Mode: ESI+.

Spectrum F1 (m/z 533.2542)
442.2128 2
447.2180 2
456.2277 3 C28H30N3O3+ (loss of C5H3N)
459.2522 2 C31H31N4+ (loss of C2H2O3)
460.2560 2
461.2338 2
462.2365 2
471.1831 3
471.2504 2
473.2264 2
474.2331 2
476.2216 2
476.2511 2
477.2228 2
477.2539 2
485.1980 3
486.2042 4
487.2481 6 C32H31N4O+ (loss of CH2O2)
488.2538 2
489.2613 4 C32H33N4O+ (loss of CO2)
490.2343 2
499.2170 2
500.2178 18 C32H28N4O2+•
501.2198 8
502.2287 3
503.2242 2
505.2591 8 C32H33N4O2+ (loss of CO)
506.2614 2
507.2610 2
515.2423 57 C33H31N4O2+ (loss of H2O)
516.1851 2
516.2471 17
517.2522 6
518.2337 3
519.2313 2
533.2548 100 precursor
Result: Ion formula probably C33H33N4O3+. Confidence 0.60. Retention time: 8.2 min.

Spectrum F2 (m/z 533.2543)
433.1551 1
444.2293 1
445.2337 1
446.2473 1
449.2272 1
456.2278 2
458.2415 1
459.2542 2
460.2533 1
461.2259 2
471.1820 2
471.2527 6 C32H31N4+ (loss of CH2O3)
472.2549 2
473.2343 2
476.2155 1
476.2615 2
477.2610 2
478.2751 2
485.1978 2
486.2014 4
487.2146 1
487.2485 5 C32H31N4O+ (loss of CH2O2)
488.2487 2
489.2551 1
490.2361 2
499.2139 1
500.2188 13 C32H28N4O2+•
501.2238 6
505.2598 7 C32H33N4O2+ (loss of CO)
506.2624 3
515.2435 54 C33H31N4O2+ (loss of H2O)
516.2454 21
517.2519 4
518.2333 2
519.2289 1
533.2535 100 precursor
Result: Ion C33H33N4O3+, likely [M+H]+ of C33H32N4O3; structure open. Class: Tetrapyrroles and derivatives. Confidence 0.76. Retention time: 8.2 min.

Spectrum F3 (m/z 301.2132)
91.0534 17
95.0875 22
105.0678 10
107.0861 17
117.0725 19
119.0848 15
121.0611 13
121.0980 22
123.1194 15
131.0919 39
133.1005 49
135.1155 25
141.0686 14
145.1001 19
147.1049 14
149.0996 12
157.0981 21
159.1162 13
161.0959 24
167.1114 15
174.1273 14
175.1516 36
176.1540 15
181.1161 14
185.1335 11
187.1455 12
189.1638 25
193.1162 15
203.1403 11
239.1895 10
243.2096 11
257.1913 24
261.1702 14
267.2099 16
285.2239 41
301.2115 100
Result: Ion formula probably C18H30NaO2+. Retention time: 7.2 min.

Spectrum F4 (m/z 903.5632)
464.2219 3
501.2261 3
503.2391 3
519.2327 3
531.2402 3
534.2256 3
545.2222 3
546.2219 3
547.2327 31 C33H31N4O4+
548.2359 12
549.2404 4
557.2119 7
563.2527 2
564.2398 4
565.2457 5 C33H33N4O5+
566.2411 3
575.2285 16 C34H31N4O5+
576.2307 6
577.2400 3
579.2538 7
589.2443 27 C35H33N4O5+
590.2462 9
591.2587 6 C35H35N4O5+
606.2505 3
607.2554 100 C35H35N4O6+
607.3386 3
608.2570 47
609.2586 11
623.2654 3
624.2594 13
625.2646 41 C35H37N4O7+
626.2697 17
627.2724 5
885.5509 6 C55H73N4O6+ (loss of H2O)
886.5549 5
903.5621 75 precursor
Result: Ion formula probably C55H75N4O7+. The call may need more than this one scan. Confidence 0.58. Retention time: 12.5 min.

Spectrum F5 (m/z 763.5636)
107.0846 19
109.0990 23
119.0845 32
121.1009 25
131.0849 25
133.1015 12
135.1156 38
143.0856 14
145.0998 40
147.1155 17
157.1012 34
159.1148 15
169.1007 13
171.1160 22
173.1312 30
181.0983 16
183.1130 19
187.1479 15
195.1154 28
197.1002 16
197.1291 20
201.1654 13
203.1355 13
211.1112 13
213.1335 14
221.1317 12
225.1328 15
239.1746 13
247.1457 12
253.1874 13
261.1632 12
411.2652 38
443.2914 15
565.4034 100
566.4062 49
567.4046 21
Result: Low-mass fragments fit 173.1312 C13H17+, 171.1160 C13H15+, 169.1007 C13H13+, 157.1012 C12H13+, 147.1155 C11H15+, 143.0856 C11H11+, 135.1156 C10H15+, 133.1015 C10H13+, 131.0849 C10H11+, 121.1009 C9H13+, 119.0845 C9H11+, 107.0846 C8H11+. Formula: undetermined. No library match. Retention time: 10.4 min.

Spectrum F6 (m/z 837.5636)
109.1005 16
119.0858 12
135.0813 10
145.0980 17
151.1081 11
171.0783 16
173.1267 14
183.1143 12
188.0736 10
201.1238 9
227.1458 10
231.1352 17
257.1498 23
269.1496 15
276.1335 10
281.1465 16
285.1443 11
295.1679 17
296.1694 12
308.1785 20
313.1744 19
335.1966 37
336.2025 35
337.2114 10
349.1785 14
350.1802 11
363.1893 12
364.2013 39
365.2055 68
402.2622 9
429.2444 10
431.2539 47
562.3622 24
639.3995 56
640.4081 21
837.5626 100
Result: Low-mass fragments fit 119.0858 C9H11+, 109.1005 C8H13+. Formula: undetermined. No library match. Retention time: 8.5 min.

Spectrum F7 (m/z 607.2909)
119.0836 4
121.0650 3 C8H9O+
143.0830 3
185.1053 3
197.1325 3 C15H17+
199.1094 3
210.0974 3
219.1159 4 C17H15+
275.1399 3
305.1899 3 C22H25O+
371.2364 3 C27H31O+
389.2510 6
432.1912 4 C25H26N3O4+ (loss of C11H13NO)
433.2382 9
445.2062 4
447.2167 6
460.2252 7 C32H30NO2+ (loss of C4H9N3O3)
461.2325 10 C30H29N4O+ (loss of C6H10O4)
462.2398 5
473.2333 3
474.2245 3
488.2432 3 C30H34NO5+ (loss of C6H5N3)
491.1880 3
491.2213 3
504.2578 3
505.2257 6 C33H31NO4+•
506.2740 3
519.2375 5 C32H31N4O3+ (loss of C4H8O2)
520.2415 3
534.2521 3
547.2708 51 C34H35N4O3+ (loss of C2H4O2)
548.2715 25
549.2775 4
575.2633 3 C35H35N4O4+ (loss of CH4O)
579.2911 4
607.2923 100 precursor
Result: Ion formula probably C36H39N4O5+. Class: Tetrapyrroles and derivatives. Confidence 0.60. Retention time: 9.1 min.

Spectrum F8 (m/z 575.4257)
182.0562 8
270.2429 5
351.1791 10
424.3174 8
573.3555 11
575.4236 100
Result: Ion formula probably C33H60NaO6+. This scan alone may not settle the call. Retention time: 11.1 min.

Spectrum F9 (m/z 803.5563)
105.0683 8
109.1021 8
119.0855 8 C9H11+
121.1007 16 C9H13+
133.1013 19 C10H13+
135.1177 14
142.0777 7
143.0845 8 C11H11+
145.1011 10 C11H13+
149.0957 8 C10H13O+
159.1140 13
171.1164 9 C13H15+
173.1308 8
183.1143 11
187.1464 6
195.1180 8
207.1152 11 C16H15+
209.0940 8 C13H14NaO+
209.1310 6 C16H17+
211.1491 7
213.1280 6
221.1296 9
223.1457 8
281.1916 10
291.1727 9 C21H23O+
295.1657 11 C18H24NaO2+
299.2035 7
363.2324 6 C25H31O2+
445.3057 6 C29H42NaO2+
446.3139 6
583.4130 30
584.4152 11
605.3928 100 C40H54NaO3+ (loss of C12H22O2)
606.3985 47
607.3976 9
803.5543 93 precursor
Result: [M+Na]+ of C52H76O5; a weak lead is CCCCCCCCCC=CC(=O)OCC(=CC=CC(C)=CC=CC=C(C)C=CC=C(C)C=CC1C(C)=CC(O)CC1(C)C)C(=O)CC1=C(C)CC(O)CC1(C)C or something close to it. Class: Prenol lipids. Confidence 0.53. Retention time: 10.4 min.
Candidates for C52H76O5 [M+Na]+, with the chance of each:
  0.53 CCCCCCCCCC=CC(=O)OCC(=CC=CC(C)=CC=CC=C(C)C=CC=C(C)C=CC1C(C)=CC(O)CC1(C)C)C(=O)CC1=C(C)CC(O)CC1(C)C
  0.47 other

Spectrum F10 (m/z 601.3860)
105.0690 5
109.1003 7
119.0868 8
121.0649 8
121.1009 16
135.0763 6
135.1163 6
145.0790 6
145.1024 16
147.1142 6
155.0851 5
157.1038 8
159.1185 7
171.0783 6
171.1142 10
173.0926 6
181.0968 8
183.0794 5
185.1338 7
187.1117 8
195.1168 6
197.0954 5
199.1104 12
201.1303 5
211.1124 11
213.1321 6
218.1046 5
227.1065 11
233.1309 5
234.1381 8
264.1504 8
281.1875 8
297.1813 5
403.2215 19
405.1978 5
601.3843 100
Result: Low-mass fragments fit 155.0851 C12H11+, 135.1163 C10H15+, 121.1009 C9H13+, 121.0649 C8H9O+, 109.1003 C8H13+, 105.0690 C8H9+. Formula: undetermined. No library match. Retention time: 8.7 min.

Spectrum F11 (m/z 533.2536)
252.1651 5
430.2220 9 C27H30N2O3+•
441.2126 7
442.2144 5 C32H28NO+ (loss of CH5N3O2)
457.1953 6
458.1996 6
461.1983 7
462.2335 5
471.1867 5
474.2258 5
475.2611 5
476.2072 5
476.2496 10
477.2282 6 C30H29N4O2+ (loss of C3H4O)
486.1942 5
487.2028 5
488.2497 12
490.2231 10 C32H30N2O3+•
500.2192 17 C32H28N4O2+•
501.2237 9
503.2362 6
505.2395 10
506.2704 9
515.2452 73 C33H31N4O2+ (loss of H2O)
516.2451 34
517.2390 8
518.2332 7
531.2379 15
533.2542 100 precursor
Result: Ion C33H33N4O3+, likely [M+H]+ of C33H32N4O3; structure open. Class: Tetrapyrroles and derivatives. This scan alone may not settle the call. Confidence 0.75. Retention time: 8.1 min.

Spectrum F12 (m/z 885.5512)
191.1287 5 C10H15N4+
500.1666 7
516.6091 7
532.2420 8 C30H34N3O6+
533.2518 55 C33H33N4O3+
534.2515 19
535.2492 9
549.2582 8
592.2653 35 C37H38NO6+
593.2002 9
593.2743 100 C35H37N4O5+
594.2784 25
595.2770 11
605.3734 7
807.5213 7 C53H67N4O3+ (loss of C2H6O3)
857.7842 7
867.5360 27 C55H71N4O5+ (loss of H2O)
868.5513 23 C55H72N4O5+•
885.5477 46 precursor
Result: Ion formula probably C55H73N4O6+. This scan alone may not settle the call. Confidence 0.77. Retention time: 11.4 min.
Candidates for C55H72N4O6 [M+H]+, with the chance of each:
  0.14 Pheophytin-b, C=Cc1c(C)c2cc3nc(c4c5[nH]c(cc6nc(cc1[nH]2)C(C=O)=C6CC)c(C)c5C(=O)C4C(=O)OC)C(CCC(=O)OCC=C(C)CCCC(C)CCCC(C)CCCC(C)C)C3C
  0.06 C=CC1=C(C)c2cc3[nH]c(c4c5nc(cc6[nH]c(cc1n2)c(C=O)c6CC)C(C)=C5C(=O)C4C(=O)OC)C(CCC(=O)OCC=C(C)CCCC(C)CCCC(C)CCCC(C)C)C3C
  0.03 CCC1=C(C)c2cc3[nH]c(cc4nc(c5c6[nH]c(cc1n2)c(C)c6C(O)=C5C(=O)OC)C(CCC(=O)OCC=C(C)CCCC(C)CCCC(C)CCCC(C)C)=C4C)c(C)c3C(C)=O
  0.03 C=CC1=C(CO)c2cc3[nH]c(cc4nc(c5c6[nH]c(cc1n2)c(C)c6C(O)=C5C(=O)OC)C(CCC(=O)OCC=C(C)CCCC(C)CCCC(C)CCCC(C)C)C4C)c(C)c3C=C
  0.03 C=Cc1c(C=O)c2cc3nc(c4c5[nH]c(cc6nc(cc1[nH]2)C(C)=C6CC)c(C)c5C(O)=C4C(=O)OC)C(CCC(=O)OCC=C(C)CCCC(C)CCCC(C)CCCC(C)C)C3C
  0.71 other

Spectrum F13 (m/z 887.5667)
173.1139 6
203.1243 9
350.2729 6
460.2205 5 C27H30N3O4+
477.2203 11 C36H29O+
485.2701 5
503.2329 7 C33H31N2O3+
504.2435 9
517.2365 5 C35H33O4+
521.2521 6 C32H33N4O3+
531.2022 8 C32H27N4O4+
531.2363 21 C33H31N4O3+
532.2414 22 C30H34N3O6+
533.2523 8 C33H33N4O3+
536.2422 6 C34H34NO5+
548.2420 7 C35H34NO5+
549.2442 25
550.2499 7
559.2283 11
560.2272 12 C35H32N2O5+•
561.2386 7 C35H33N2O5+
591.2583 100 C35H35N4O5+
592.2602 46
593.2109 5
593.2652 7
594.2701 12 C36H38N2O6+•
608.2641 33 C35H36N4O6+•
609.2700 33 C35H37N4O6+
610.2755 12
611.2776 6
869.5621 15
870.5361 8 C55H72N3O6+ (loss of NH3)
870.5765 8
871.5805 6
885.6531 7
887.5640 68 precursor
Result: Ion formula probably C55H75N4O6+. This scan alone may not settle the call. Confidence 0.69. Retention time: 11.8 min.
Candidates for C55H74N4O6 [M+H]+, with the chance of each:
  0.24 Bacteriochlorophyll B, CC=C1c2cc3[nH]c4c(c3C)C(=O)C(C(=O)OC)c4c3nc(cc4[nH]c(cc(n2)C1C)c(C(C)=O)c4C)C(C)C3CCC(=O)OCC=C(C)CCCC(C)CCCC(C)CCCC(C)C
  0.03 C=Cc1c2[nH]c(c1C)C=C1NC(=C3c4[nH]c(c(C)c4C(=O)C3C(=O)OC)C=c3[nH]c(c(C=O)c3CC)=C2)C(CCC(=O)OCC=C(C)CCCC(C)CCCC(C)CCCC(C)C)C1C
  0.73 other

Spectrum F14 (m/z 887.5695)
183.0904 7 C12H11N2+
396.1219 6 C25H18NO4+
459.2172 7
477.2281 4
488.2459 7
499.2332 6 C29H31N4O4+
503.2452 9 C32H31N4O2+
504.2564 5
515.2435 14
516.2563 9
517.2450 4
531.2410 17 C35H33NO4+•
532.2327 9
533.2480 12 C30H35N3O6+•
549.2486 22 C33H33N4O4+
550.2586 8 C35H36NO5+
559.2354 18 C36H33NO5+•
560.2404 5
584.3275 6 C39H42N3O2+
591.2607 42 C35H35N4O5+
592.2654 16
593.1880 5
593.2659 11
594.2783 13
595.2670 5
608.1767 5
608.2602 28 C35H36N4O6+•
609.2705 98 C35H37N4O6+
610.2742 39
611.2865 27 C35H39N4O6+
612.2637 7
827.5559 6
869.5077 6
869.5742 11
884.5627 5
887.5709 100 precursor
Result: Ion formula probably C55H75N4O6+. Class: Tetrapyrroles and derivatives. Confidence 0.58. Retention time: 12.4 min.
Candidates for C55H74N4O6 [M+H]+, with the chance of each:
  0.21 Bacteriochlorophyll B, CC=C1c2cc3[nH]c4c(c3C)C(=O)C(C(=O)OC)c4c3nc(cc4[nH]c(cc(n2)C1C)c(C(C)=O)c4C)C(C)C3CCC(=O)OCC=C(C)CCCC(C)CCCC(C)CCCC(C)C
  0.04 C=Cc1c2[nH]c(c1C)C=C1NC(=C3c4[nH]c(c(C)c4C(=O)C3C(=O)OC)C=c3[nH]c(c(C=O)c3CC)=C2)C(CCC(=O)OCC=C(C)CCCC(C)CCCC(C)CCCC(C)C)C1C
  0.75 other

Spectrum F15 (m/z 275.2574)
101.0596 5 C5H9O2+ (loss of C11H26O)
102.0611 5
103.0754 5 C5H11O2+ (loss of C11H24O)
117.0926 6
125.1021 5
135.1135 5
137.1313 6 C10H17+ (loss of C6H18O3)
139.1254 5
160.1451 5
167.1396 4
187.1691 4
215.1995 6 C13H27O2+ (loss of C3H8O)
257.2471 100 C16H33O2+ (loss of H2O)
258.2499 23
259.2508 4
275.2562 42 precursor
Result: Ion C16H35O3+, likely [M+H]+ of C16H34O3; structure open. Confidence 0.74. Retention time: 8.2 min.

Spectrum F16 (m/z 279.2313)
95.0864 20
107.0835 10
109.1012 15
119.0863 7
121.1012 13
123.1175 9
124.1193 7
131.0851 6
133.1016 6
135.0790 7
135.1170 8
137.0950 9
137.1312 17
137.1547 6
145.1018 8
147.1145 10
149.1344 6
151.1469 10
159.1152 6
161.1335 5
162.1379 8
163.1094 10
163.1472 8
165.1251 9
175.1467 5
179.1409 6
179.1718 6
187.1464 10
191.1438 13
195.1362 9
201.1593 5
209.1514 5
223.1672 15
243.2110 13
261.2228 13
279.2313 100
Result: Composition C18H31O2+; not identified further. This scan alone may not settle the call. Retention time: 7.3 min.

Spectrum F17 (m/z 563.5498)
95.0868 6
107.0869 5
109.0867 6
109.1026 8
114.0902 12 C6H12NO+
121.1010 7 C9H13+
125.0978 10
128.1077 8
135.1158 16 C10H15+
139.1079 6
147.1194 6
152.1430 6 C10H18N+
163.1517 7
165.1272 6 C11H17O+
167.1426 16 C11H19O+
170.1575 6
177.1277 5 C12H17O+
177.1585 5 C8H21N2O2+
179.1419 5 C12H19O+
181.1524 7
193.1577 5 C13H21O+
196.1774 5
229.2064 6
245.2250 13 C18H29+
247.2370 8 C13H31N2O2+
248.2447 8
263.2370 11 C18H31O+
265.2541 15
266.2512 7
281.2559 5
282.2790 100 C18H36NO+
283.2785 31
284.2904 11
543.4701 8
561.3602 14
561.4885 12
Result: Ion formula probably C36H71N2O2+. Confidence 0.81. Retention time: 7.8 min.

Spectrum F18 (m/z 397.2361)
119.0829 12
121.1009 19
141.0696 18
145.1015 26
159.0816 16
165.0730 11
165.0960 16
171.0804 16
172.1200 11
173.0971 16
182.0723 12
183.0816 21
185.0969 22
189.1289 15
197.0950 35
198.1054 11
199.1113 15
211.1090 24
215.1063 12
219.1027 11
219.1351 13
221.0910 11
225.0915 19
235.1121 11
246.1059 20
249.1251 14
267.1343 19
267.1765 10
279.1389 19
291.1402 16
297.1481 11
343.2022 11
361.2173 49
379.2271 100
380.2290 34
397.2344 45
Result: Ion C25H33O4+, likely [M+H]+ of C25H32O4; structure open. Retention time: 7.9 min.

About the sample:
Organism or sample type: Alcyonacea (coral)
Mass spectrometer: maXis 4G
Preparation in this study: Extracts analysed on a maXis 4G Q-TOF mass spectrometer.
Method: maXis 4G, LC-MS/MS
Material: coral extract
Data set: SIO coral
Tags: coral
